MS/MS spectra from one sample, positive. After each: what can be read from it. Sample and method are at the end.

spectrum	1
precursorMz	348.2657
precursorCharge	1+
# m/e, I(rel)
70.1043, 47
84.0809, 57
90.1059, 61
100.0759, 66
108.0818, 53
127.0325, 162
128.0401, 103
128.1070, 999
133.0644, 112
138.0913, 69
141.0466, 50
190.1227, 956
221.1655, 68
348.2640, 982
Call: By mass alone: 138.0913 C8H12NO+, 133.0644 C9H9O+, 128.1070 C7H14NO+, 100.0759 C5H10NO+, 84.0809 C5H10N+. Formula candidates: C20H34N3O2+ (67% of fragment height). Elutes at 3.1 min.

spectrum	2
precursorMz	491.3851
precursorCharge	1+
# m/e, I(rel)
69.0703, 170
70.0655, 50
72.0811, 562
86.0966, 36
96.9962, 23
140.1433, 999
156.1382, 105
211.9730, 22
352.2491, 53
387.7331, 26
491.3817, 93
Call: Formula candidates: C29H51N2O4+ (87% of fragment height). Top candidate: [M+H]+ of C29H50N2O4. Under C29H51N2O4+: fragment formulas: 352.2491 C20H34NO4+, 156.1382 C9H18NO+, 140.1433 C9H18N+, 72.0811 C4H10N+, 70.0655 C4H8N+, 69.0703 C5H9+. Elutes at 3.1 min.

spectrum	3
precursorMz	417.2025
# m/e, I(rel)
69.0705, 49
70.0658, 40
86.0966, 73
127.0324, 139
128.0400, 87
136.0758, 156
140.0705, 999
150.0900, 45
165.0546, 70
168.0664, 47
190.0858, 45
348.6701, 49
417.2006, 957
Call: By mass alone: 140.0705 C7H10NO2+, 136.0758 C8H10NO+, 86.0966 C5H12N+. Possible markers: 136.0758 (tyrosine immonium). Elutes at 3.1 min.

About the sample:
Source given for the study: environmental samples
Acquired on: Q Exactive
Study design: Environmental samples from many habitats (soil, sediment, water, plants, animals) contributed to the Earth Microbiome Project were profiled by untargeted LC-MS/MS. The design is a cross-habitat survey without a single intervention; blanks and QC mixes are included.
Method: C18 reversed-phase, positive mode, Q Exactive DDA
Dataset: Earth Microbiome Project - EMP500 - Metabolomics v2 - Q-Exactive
